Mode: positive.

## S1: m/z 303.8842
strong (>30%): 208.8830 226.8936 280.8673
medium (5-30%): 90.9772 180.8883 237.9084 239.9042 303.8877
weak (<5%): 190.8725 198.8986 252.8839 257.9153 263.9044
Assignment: Likely inorganic or metal-containing ion. Retention time: 5.0 min.

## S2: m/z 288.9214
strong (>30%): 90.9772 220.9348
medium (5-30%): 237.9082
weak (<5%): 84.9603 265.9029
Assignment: Likely inorganic or metal-containing ion. Retention time: 5.0 min.

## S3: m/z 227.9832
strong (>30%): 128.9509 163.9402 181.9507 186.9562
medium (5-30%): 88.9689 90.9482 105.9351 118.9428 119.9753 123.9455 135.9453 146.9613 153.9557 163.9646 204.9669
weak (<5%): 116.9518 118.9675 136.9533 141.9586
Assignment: Likely inorganic or metal-containing ion. Retention time: 5.0 min.

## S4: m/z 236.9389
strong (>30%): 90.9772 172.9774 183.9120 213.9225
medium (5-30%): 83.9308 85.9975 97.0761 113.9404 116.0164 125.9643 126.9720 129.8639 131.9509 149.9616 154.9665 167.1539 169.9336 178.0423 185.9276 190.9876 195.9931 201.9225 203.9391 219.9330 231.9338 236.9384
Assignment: Likely inorganic or metal-containing ion. Retention time: 5.0 min.

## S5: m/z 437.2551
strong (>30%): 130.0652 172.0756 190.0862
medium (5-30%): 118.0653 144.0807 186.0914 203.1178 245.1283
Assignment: Ranked ion formulas (unconfirmed): C25H33N4O3+ 0.66. If right, neutral C25H32N4O3, [M+H]+. Assuming C25H33N4O3+: fragment formulas: 245.1283 C14H17N2O2+, 203.1178 C12H15N2O+, 190.0862 C11H12NO2+, 186.0914 C12H12NO+, 172.0756 C11H10NO+, 144.0807 C10H10N+, 130.0652 C9H8N+, 118.0653 C8H8N+. Retention time: 5.0 min.

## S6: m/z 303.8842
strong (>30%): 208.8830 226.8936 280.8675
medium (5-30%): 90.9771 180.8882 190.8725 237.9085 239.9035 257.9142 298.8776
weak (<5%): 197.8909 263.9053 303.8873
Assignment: Likely inorganic or metal-containing ion. Retention time: 5.1 min.

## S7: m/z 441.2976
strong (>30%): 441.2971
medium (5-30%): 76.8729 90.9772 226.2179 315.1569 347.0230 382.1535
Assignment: Ion formula probably C26H42NaO4+. A better scan would help confirm this. Retention time: 5.1 min.

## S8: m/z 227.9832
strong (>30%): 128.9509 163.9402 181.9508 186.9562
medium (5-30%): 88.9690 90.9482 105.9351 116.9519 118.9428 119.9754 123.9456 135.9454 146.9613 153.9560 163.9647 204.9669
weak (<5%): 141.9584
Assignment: Likely inorganic or metal-containing ion. Retention time: 5.1 min.

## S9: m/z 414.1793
strong (>30%): 225.0998 [C12H14N2NaO+] 414.1789 [C23H25N3NaO3+ (precursor)]
medium (5-30%): 354.1573 [C21H21N3NaO+ loss of C2H4O2]
Assignment: Ion formula probably C23H25N3NaO3+. Retention time: 5.1 min.

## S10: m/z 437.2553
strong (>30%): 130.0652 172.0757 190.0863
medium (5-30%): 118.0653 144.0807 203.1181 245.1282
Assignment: Ranked ion formulas (unconfirmed): C25H33N4O3+ 0.55. If right, neutral C25H32N4O3, [M+H]+. Assuming C25H33N4O3+: fragment formulas: 245.1282 C14H17N2O2+, 203.1181 C12H15N2O+, 190.0863 C11H12NO2+, 172.0757 C11H10NO+, 144.0807 C10H10N+, 130.0652 C9H8N+, 118.0653 C8H8N+. Retention time: 5.1 min.

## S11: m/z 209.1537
strong (>30%): 81.0705 [C6H9+] 84.9603 93.0704 [C7H9+] 95.0860 [C7H11+] 107.0859 [C8H11+] 121.1014 [C9H13+ loss of C4H8O2] 123.1171 [C9H15+ loss of C4H6O2] 149.1327 [C11H17+ loss of C2H4O2] 163.1482 [C12H19+ loss of CH2O2] 191.1431 [C13H19O+ loss of H2O]
medium (5-30%): 79.0548 [C6H7+] 83.0861 [C6H11+] 85.9636 97.0289 [C5H5O2+] 97.1017 [C7H13+] 102.9707 107.0498 [C7H7O+] 109.1016 [C8H13+] 117.0701 121.0651 [C8H9O+ loss of C5H12O] 125.0599 [C7H9O2+ loss of C6H12] 125.9865 126.9900 131.0858 [C10H11+ loss of C3H10O2] 133.1010 [C10H13+ loss of C3H8O2] 135.0805 [C9H11O+ loss of C4H10O] 135.1171 [C10H15+ loss of C3H6O2] 139.0755 [C8H11O2+ loss of C5H10] 143.9970 145.0008 145.1016 [C11H13+ loss of C2H8O2] 147.1170 [C11H15+ loss of C2H6O2] 149.0961 [C10H13O+ loss of C3H8O] 153.0908 [C9H13O2+ loss of C4H8] 173.1327 [C13H17+ loss of 2 H2O] 209.1537 [C13H21O2+ (precursor)]
Assignment: Composition C13H21O2+; not identified further. Retention time: 5.1 min.

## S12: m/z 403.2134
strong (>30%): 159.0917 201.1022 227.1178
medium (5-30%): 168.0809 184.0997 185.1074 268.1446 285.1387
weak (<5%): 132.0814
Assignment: By mass alone: 159.0917 C10H11N2+. Ranked ion formulas (unconfirmed): C24H27N4O2+ 0.27. Retention time: 5.1 min.

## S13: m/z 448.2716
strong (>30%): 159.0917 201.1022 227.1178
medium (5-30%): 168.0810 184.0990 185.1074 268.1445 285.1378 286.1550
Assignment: Ion formula probably C25H38NO6+. A better scan would help confirm this. Some main peaks are unassigned, so the spectrum may be mixed. Retention time: 5.2 min.

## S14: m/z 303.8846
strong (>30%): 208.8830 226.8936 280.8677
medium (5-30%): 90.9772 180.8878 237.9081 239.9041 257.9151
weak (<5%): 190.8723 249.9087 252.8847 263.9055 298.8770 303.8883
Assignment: Likely inorganic or metal-containing ion. Retention time: 5.2 min.

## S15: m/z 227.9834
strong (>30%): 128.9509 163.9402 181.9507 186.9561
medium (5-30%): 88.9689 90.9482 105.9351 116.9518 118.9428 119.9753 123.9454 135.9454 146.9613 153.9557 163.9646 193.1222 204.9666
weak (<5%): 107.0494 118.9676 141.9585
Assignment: Likely inorganic or metal-containing ion. Retention time: 5.2 min.

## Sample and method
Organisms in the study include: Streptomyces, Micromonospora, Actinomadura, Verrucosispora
MS platform: Q Exactive
Preparation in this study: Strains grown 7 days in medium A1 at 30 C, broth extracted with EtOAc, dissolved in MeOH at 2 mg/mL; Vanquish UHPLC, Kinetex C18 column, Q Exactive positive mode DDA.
Medium: medium A1
Strain: PTE-053
Material: bacterial culture crude extract
Method: Q Exactive, C18, positive mode
Extract: ethyl acetate
Time: 7 days
Project: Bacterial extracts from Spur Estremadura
